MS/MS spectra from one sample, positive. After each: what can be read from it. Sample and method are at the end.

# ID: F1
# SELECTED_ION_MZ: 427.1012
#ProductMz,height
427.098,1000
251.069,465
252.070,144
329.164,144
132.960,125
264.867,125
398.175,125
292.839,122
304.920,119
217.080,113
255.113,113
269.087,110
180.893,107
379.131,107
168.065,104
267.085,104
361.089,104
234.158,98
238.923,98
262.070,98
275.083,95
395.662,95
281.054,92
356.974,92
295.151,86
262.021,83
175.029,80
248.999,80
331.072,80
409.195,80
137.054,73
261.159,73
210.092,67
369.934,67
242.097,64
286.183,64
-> Tentative composition C20H20NaO9+. This scan alone may not settle the call. It comes off at 3.5 min.

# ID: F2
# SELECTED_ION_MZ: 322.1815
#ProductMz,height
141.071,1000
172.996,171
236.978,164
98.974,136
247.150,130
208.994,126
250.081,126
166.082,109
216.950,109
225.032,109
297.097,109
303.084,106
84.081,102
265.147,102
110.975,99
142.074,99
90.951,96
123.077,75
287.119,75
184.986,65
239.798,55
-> Tentative composition C21H24NO2+. This scan alone may not settle the call. It comes off at 3.7 min.

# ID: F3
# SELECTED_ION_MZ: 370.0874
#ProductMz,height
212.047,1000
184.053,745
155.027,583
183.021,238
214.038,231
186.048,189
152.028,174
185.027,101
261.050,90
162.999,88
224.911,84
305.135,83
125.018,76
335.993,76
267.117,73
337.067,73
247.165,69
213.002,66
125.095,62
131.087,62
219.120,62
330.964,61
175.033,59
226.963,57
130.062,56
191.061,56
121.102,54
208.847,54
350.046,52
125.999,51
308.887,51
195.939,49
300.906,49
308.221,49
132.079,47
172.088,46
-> Tentative composition C17H21ClNO4S+. It comes off at 3.8 min.
Assigned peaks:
- 125.018 = C4H10ClS+
- 125.095 = C8H13O+
- 152.028 = C8H8OS+•
- 172.088 = C9H15ClN+
- 175.033 = C8H12ClS+
- 183.021 = C9H8ClO2+
- 212.047 = C10H11ClNO2+
- 214.038 = C10H11ClO3+•
- 219.120 = C14H19S+
- 261.050 = C15H14ClS+

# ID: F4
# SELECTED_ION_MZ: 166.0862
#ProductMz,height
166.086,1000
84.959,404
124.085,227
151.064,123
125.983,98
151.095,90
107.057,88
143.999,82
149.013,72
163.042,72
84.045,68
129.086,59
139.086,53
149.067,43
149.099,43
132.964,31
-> Ion C9H12NO2+, likely [M+H]+ of C9H11NO2; structure open. It comes off at 3.9 min.

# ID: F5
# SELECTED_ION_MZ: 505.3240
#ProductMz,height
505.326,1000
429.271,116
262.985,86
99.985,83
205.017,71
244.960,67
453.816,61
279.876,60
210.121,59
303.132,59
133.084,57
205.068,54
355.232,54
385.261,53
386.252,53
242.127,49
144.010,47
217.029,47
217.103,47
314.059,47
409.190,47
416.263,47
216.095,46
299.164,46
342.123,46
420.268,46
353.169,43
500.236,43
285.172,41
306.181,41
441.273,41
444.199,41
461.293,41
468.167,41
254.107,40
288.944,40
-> Tentatively dipyridamole, OCCN(CCO)c1nc(N2CCCCC2)c2nc(N(CCO)CCO)nc(N3CCCCC3)c2n1 (C24H40N8O4, [M+H]+). It comes off at 3.9 min.

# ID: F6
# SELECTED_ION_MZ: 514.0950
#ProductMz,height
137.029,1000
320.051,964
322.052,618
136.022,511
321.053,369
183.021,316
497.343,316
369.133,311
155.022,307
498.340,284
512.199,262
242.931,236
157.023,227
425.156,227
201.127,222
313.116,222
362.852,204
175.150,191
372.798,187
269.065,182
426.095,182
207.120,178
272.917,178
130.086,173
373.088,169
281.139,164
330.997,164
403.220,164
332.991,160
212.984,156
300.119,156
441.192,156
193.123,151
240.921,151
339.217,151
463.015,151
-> Tentative composition C22H25ClNO9S+. This scan alone may not settle the call. It comes off at 4.1 min.
Assigned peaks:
- 130.086 = C6H12NO2+
- 136.022 = C7H6NS+
- 137.029 = C7H7NS+•
- 155.022 = C6H5NO4+•
- 183.021 = C9H8ClO2+
- 193.123 = C12H17O2+
- 201.127 = C14H17O+
- 207.120 = C13H19S+
- 212.984 = C8H5O5S+
- 269.065 = C12H13O7+
- 313.116 = C14H19NO7+•
- 330.997 = C11H9NO9S+•
- 369.133 = C21H21O6+
- 373.088 = C20H20ClNO2S+•
- 426.095 = C19H21ClNO8+

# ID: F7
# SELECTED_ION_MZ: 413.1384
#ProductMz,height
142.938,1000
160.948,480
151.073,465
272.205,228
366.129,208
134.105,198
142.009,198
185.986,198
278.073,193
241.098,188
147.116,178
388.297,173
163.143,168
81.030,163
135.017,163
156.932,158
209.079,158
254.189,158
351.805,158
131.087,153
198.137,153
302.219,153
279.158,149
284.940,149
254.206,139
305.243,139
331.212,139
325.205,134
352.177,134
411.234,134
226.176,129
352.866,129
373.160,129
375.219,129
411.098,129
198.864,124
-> Fragments with one fitting formula: 163.143 C7H19N2O2+, 147.116 C11H15+. It comes off at 4.4 min.

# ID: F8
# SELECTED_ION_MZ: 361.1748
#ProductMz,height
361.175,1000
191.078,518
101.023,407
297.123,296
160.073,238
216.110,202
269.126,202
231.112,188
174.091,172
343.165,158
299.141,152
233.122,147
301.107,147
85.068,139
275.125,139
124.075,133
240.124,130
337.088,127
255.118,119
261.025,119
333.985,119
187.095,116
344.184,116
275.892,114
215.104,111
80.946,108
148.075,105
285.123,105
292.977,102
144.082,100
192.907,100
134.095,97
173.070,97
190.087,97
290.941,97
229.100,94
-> Tentative formulas, best first: C19H25N2O5+ (62% of fragment height). Fragments with one fitting formula: 124.075 C7H10NO+, 101.023 C4H5O3+. It comes off at 4.4 min.

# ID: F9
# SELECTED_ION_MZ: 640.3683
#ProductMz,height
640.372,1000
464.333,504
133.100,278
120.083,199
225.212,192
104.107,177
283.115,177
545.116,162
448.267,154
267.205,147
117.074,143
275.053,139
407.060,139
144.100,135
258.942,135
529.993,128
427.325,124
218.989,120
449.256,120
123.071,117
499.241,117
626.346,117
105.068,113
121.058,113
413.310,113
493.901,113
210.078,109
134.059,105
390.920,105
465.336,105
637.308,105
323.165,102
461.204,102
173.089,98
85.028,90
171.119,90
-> Neutral losses: C6H8O6 to 464.333. Fragments with one fitting formula: 104.107 C5H14NO+, 85.028 C4H5O2+. Commonly read as 104.107 (choline), though other structures fit. It comes off at 4.9 min.

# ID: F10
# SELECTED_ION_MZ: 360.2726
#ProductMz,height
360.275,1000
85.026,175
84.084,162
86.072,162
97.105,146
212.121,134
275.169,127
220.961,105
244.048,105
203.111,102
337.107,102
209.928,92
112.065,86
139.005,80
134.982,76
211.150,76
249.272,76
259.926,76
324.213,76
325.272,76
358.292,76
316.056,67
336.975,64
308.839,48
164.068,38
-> Tentative composition C19H38NO5+. This scan alone may not settle the call. It comes off at 4.9 min.

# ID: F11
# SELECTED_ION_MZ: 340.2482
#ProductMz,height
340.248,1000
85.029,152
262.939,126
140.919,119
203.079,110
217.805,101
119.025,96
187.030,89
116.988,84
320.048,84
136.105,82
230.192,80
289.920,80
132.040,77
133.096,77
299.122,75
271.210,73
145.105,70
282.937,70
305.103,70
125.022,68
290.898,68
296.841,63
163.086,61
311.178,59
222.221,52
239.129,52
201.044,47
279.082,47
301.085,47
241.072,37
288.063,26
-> Tentative composition C19H34NO4+. It comes off at 5.1 min.

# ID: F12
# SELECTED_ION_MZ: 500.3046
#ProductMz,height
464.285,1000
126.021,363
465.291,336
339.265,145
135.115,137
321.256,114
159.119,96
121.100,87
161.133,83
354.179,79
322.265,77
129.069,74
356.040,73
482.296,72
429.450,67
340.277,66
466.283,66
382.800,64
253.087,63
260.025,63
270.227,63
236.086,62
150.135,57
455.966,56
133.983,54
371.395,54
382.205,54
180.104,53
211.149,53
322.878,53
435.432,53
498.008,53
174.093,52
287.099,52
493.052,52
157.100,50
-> The ion is C26H46NO6S+. It comes off at 5.1 min.

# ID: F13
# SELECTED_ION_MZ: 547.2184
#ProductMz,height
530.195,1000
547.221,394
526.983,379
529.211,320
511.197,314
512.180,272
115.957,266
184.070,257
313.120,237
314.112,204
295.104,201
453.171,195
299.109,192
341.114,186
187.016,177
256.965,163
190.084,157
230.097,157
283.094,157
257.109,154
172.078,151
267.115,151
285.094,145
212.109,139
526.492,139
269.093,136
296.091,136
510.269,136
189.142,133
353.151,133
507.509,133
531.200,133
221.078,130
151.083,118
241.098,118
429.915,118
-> Neutral losses: H2O + NH3 to 512.180, 2 H2O to 511.197. It comes off at 6.1 min.

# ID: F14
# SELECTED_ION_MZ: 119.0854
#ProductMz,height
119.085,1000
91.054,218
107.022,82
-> The ion is C9H11+. This scan alone may not settle the call. It comes off at 6.2 min.
Assigned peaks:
- 91.054 = C7H7+
- 119.085 = C9H11+ precursor

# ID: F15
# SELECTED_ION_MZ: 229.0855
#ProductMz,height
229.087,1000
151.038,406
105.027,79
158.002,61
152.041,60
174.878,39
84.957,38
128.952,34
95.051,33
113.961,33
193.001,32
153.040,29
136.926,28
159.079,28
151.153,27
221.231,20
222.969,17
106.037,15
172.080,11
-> Ion C14H13O3+, likely [M+H]+ of C14H12O3; structure open. It comes off at 6.4 min.
Assigned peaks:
- 151.038 = C8H7O3+
- 229.087 = C14H13O3+ precursor
Chance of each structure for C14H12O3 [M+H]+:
- oxybenzone, COc1ccc(C(=O)c2ccccc2)c(O)c1: 0.29
- not listed: 0.71

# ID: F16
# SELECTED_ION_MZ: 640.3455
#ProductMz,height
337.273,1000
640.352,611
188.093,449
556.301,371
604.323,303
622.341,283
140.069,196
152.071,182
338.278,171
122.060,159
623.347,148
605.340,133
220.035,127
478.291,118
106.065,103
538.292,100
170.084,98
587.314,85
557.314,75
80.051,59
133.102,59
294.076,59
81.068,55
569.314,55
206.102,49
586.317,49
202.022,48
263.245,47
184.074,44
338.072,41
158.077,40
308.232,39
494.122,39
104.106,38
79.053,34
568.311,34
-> Neutral losses: 2 H2O to 604.323, C6H10O5 to 478.291. Fragments with one fitting formula: 152.071 C8H10NO2+, 133.102 C10H13+, 122.060 C7H8NO+, 106.065 C7H8N+. It comes off at 6.7 min.

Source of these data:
Organism: Homo sapiens
Mass spectrometer: maXis 4G
Preparation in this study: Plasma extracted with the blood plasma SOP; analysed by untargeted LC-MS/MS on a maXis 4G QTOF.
Clinical group: liver cirrhosis
Material: blood plasma
Dataset: Nobel twin study blood plasma
Tags: blood, serum, twins, NAFLD, Cirrhosis
